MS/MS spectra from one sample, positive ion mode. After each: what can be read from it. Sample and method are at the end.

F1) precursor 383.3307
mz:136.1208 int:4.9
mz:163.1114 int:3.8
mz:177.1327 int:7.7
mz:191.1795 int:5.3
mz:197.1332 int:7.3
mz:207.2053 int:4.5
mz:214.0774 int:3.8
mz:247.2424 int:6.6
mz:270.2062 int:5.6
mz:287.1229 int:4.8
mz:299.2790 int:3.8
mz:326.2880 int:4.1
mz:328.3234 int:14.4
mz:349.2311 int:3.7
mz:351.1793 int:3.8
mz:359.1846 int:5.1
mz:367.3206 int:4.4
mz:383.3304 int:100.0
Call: Ion formula probably C27H43O+. This scan alone may not settle the call. Retention time: 12.8 min.

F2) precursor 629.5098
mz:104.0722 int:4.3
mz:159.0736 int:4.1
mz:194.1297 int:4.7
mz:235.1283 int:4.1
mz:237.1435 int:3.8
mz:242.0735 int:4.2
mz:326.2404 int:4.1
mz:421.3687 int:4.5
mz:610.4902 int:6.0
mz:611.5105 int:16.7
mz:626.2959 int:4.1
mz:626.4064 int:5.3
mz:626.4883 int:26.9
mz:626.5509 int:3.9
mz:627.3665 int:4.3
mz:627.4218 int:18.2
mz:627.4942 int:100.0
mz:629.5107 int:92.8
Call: Formula candidates: C35H69N2O7+ (46% of fragment height). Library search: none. Retention time: 13.0 min.

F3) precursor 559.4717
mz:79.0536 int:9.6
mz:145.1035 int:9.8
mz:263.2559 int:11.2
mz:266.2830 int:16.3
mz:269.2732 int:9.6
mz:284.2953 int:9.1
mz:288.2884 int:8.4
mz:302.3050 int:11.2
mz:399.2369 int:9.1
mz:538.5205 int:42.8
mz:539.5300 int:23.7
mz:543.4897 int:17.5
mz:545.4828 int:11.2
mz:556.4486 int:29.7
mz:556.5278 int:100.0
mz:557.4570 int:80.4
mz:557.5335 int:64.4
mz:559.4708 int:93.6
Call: Ion formula probably C36H63O4+. This scan alone may not settle the call. Much of the strong signal is not assigned to this ion. Retention time: 13.1 min.

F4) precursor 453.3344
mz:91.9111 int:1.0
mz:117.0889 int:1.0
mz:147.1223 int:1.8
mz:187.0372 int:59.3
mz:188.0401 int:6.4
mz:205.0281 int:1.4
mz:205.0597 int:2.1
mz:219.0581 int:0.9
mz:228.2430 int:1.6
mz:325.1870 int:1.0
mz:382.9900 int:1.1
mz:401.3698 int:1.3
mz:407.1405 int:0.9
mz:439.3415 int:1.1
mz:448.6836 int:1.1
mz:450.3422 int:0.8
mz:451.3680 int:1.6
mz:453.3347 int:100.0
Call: Ion formula probably C30H45O3+. This scan alone may not settle the call. Retention time: 12.9 min.

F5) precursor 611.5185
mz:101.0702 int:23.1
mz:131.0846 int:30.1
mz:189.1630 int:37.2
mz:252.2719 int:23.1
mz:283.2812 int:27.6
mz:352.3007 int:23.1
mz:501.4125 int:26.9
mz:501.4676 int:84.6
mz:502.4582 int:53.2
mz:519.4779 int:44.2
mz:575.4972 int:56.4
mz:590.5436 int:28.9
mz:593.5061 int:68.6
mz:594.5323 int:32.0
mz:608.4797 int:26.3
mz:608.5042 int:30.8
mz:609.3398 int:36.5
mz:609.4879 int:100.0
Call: Mass differences fit H2O to 593.5061, 2 H2O to 575.4972. Small ions: 101.0702 C4H9N2O+. No confident formula. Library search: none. Retention time: 13.0 min.

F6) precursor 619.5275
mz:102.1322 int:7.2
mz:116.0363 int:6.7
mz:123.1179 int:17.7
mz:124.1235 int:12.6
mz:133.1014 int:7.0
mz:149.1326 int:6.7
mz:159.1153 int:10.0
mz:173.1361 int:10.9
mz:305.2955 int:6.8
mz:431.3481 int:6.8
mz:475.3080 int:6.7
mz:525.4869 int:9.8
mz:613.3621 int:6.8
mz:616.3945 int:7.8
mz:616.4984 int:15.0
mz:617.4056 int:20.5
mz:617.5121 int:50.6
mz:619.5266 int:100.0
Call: Small ions: 149.1326 C11H17+, 133.1014 C10H13+. No confident formula. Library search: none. Retention time: 12.8 min.

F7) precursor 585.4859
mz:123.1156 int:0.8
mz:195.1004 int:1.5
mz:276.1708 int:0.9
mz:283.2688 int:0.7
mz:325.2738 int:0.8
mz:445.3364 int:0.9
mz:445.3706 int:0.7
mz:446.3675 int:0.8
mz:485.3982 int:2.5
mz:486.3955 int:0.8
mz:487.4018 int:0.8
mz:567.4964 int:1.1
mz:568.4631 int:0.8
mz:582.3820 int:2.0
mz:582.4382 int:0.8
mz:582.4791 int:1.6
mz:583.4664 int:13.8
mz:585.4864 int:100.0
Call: Ion formula probably C38H65O4+. This scan alone may not settle the call. Retention time: 13.0 min.

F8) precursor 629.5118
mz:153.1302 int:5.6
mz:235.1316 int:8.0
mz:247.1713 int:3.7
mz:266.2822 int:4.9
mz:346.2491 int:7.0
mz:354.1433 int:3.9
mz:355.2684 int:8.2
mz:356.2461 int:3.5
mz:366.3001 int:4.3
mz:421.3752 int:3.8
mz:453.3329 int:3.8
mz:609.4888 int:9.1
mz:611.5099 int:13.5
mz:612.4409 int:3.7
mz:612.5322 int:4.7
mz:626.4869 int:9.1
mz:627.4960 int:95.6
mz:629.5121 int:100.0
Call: Ion formula probably C38H70NaO5+. This ion alone may not settle the call. Retention time: 13.1 min.

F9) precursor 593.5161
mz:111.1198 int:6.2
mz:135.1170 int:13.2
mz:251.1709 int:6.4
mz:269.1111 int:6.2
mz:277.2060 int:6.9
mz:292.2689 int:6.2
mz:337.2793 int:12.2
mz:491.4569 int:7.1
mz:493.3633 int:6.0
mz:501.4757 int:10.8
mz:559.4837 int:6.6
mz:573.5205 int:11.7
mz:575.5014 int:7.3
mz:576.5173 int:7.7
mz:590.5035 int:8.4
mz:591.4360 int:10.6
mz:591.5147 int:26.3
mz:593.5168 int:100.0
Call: Small ions: 135.1170 C10H15+. No confident formula. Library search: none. Retention time: 12.8 min.

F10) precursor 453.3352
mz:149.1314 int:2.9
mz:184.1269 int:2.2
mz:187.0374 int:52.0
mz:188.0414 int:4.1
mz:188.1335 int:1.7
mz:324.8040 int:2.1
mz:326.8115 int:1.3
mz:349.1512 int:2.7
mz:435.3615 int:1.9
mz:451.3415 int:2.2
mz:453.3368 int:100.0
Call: Ion formula probably C30H45O3+. This scan alone may not settle the call. Retention time: 12.9 min.

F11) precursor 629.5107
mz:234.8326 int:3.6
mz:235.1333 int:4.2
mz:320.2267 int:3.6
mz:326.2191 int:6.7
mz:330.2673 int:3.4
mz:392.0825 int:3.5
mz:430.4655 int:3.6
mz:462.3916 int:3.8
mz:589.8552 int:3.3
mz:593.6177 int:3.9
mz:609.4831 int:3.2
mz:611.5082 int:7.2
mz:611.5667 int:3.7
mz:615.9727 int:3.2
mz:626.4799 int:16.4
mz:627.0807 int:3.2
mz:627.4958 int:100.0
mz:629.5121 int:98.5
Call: Formula candidates: C35H69N2O7+ (41% of fragment height). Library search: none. Retention time: 13.0 min.

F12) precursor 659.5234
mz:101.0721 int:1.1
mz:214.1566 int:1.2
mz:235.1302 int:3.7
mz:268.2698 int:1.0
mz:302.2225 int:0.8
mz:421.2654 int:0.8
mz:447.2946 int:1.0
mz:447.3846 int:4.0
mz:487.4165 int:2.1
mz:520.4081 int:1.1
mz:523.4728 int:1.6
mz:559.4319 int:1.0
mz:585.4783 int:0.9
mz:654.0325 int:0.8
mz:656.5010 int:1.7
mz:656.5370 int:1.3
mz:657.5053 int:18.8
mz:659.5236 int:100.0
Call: Ion formula probably C39H72NaO6+. This ion alone may not settle the call. Retention time: 13.0 min.

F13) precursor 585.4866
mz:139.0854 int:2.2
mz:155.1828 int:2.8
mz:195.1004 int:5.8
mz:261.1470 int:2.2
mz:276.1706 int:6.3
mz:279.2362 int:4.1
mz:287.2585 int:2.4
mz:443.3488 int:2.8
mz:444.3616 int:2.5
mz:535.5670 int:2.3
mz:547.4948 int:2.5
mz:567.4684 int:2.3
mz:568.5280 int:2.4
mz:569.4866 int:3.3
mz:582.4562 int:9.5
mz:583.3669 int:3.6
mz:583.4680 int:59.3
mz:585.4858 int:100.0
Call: Ion formula probably C38H65O4+. This scan alone may not settle the call. Retention time: 12.8 min.

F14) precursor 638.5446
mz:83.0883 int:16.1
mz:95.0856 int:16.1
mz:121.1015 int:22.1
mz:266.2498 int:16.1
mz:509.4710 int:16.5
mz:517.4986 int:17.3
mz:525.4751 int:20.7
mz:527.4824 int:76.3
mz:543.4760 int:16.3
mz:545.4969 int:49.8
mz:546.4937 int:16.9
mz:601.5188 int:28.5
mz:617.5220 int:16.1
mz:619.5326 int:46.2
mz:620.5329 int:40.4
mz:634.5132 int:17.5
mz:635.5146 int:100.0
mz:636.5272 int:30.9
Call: Mass differences fit H2O to 620.5329. Ion formula probably C39H73O6+. What was isolated is the M+1 isotope of that ion. Retention time: 12.9 min.

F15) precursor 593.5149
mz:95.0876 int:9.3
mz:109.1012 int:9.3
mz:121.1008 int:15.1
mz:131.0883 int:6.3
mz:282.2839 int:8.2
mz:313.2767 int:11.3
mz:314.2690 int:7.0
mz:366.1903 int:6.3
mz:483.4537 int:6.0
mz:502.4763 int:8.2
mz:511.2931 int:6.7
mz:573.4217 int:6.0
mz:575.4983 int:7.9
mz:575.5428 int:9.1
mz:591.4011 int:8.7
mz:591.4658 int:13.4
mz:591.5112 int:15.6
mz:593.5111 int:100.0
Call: Ion formula probably C37H69O5+. Retention time: 12.8 min.

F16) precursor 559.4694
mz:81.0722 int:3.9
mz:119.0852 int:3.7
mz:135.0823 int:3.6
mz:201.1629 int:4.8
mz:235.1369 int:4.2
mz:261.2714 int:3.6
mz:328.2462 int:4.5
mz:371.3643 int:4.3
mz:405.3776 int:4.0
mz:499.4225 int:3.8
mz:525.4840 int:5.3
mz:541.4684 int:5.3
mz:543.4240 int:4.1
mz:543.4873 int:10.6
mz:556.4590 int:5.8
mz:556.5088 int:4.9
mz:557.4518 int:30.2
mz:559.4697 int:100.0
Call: Ion formula probably C36H63O4+. This scan alone may not settle the call. Retention time: 12.9 min.

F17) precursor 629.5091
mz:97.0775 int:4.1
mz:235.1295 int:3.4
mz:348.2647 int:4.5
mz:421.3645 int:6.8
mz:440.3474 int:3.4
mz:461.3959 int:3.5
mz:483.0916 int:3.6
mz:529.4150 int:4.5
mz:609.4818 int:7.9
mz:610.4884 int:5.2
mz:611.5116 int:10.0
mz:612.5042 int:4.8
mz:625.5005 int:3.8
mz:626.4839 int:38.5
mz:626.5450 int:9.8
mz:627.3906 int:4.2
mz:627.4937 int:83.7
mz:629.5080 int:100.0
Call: Formula candidates: C35H69N2O7+ (60% of fragment height). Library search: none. Retention time: 13.0 min.

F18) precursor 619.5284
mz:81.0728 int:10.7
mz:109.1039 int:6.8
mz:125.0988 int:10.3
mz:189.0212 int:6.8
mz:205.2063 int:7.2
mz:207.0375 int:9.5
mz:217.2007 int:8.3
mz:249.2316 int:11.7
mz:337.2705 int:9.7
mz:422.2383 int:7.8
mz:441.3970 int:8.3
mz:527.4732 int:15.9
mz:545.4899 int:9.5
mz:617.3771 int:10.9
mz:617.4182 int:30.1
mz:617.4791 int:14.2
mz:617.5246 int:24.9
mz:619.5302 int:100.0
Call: No confident formula. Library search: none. Retention time: 12.9 min.

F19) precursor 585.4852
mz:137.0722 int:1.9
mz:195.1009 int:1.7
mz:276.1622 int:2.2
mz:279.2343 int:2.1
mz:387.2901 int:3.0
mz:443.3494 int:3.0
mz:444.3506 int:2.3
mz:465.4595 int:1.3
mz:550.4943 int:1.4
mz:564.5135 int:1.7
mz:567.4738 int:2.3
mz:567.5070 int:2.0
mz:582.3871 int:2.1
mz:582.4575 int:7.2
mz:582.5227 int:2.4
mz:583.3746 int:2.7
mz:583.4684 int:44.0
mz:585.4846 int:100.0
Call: Ion formula probably C38H65O4+. This scan alone may not settle the call. Retention time: 12.8 min.

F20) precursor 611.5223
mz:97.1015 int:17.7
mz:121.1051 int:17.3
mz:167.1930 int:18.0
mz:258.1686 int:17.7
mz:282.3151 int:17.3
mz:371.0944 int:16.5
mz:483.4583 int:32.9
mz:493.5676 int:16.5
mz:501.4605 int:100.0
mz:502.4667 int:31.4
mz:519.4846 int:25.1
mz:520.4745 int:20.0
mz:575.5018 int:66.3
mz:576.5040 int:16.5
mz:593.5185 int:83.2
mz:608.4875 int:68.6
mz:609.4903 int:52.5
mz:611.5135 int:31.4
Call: Mass differences fit 2 H2O to 575.5018. Small ions: 97.1015 C7H13+. No confident formula. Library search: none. Retention time: 12.9 min.

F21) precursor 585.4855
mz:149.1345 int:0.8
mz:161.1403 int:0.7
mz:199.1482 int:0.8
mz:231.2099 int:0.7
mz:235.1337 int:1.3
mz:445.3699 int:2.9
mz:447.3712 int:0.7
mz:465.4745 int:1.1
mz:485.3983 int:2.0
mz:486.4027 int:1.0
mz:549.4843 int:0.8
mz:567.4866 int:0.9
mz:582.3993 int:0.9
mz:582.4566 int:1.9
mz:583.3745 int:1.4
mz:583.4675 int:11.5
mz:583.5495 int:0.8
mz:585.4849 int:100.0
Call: Ion formula probably C38H65O4+. This scan alone may not settle the call. Retention time: 13.0 min.

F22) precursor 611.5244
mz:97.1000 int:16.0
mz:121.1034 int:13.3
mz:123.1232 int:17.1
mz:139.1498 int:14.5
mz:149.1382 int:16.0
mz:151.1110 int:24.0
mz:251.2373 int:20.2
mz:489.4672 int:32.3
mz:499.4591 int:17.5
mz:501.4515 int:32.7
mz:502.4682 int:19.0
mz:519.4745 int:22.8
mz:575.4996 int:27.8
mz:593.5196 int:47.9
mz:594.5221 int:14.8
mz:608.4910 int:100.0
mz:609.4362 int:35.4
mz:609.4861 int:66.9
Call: Ion formula probably C37H71O6+. Much of the strong signal is not assigned to this ion. Retention time: 12.8 min.

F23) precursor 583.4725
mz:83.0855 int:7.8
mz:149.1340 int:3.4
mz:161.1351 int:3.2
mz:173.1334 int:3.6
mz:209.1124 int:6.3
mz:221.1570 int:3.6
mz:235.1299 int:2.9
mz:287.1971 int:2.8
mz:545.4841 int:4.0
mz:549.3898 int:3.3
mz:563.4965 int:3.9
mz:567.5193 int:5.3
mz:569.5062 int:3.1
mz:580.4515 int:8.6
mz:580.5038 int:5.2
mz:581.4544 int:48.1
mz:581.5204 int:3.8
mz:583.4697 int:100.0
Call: Ion formula probably C38H63O4+. Retention time: 12.7 min.

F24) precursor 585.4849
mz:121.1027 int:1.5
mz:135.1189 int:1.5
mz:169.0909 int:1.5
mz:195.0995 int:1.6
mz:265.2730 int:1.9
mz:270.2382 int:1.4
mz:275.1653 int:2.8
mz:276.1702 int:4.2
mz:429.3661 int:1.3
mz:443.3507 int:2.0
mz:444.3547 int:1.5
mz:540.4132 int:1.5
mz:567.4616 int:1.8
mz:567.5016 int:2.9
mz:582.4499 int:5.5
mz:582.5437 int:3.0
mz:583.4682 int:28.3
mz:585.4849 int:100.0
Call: Ion formula probably C38H65O4+. This scan alone may not settle the call. Retention time: 12.8 min.

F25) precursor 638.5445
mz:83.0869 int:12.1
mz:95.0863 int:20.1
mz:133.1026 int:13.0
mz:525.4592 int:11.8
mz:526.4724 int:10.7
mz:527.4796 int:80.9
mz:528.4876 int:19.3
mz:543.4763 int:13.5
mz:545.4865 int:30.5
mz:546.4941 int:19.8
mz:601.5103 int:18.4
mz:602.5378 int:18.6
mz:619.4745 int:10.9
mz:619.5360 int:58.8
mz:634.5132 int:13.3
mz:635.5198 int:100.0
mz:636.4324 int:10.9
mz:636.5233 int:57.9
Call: Ion formula probably C39H73O6+. What was isolated is the M+1 isotope of that ion. Retention time: 13.0 min.

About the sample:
Sample origin: Mus musculus
Mass spectrometer: maXis
Preparation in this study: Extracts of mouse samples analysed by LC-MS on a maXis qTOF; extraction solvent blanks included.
Model: STAM
Genotype: Cd8a knockout
Title: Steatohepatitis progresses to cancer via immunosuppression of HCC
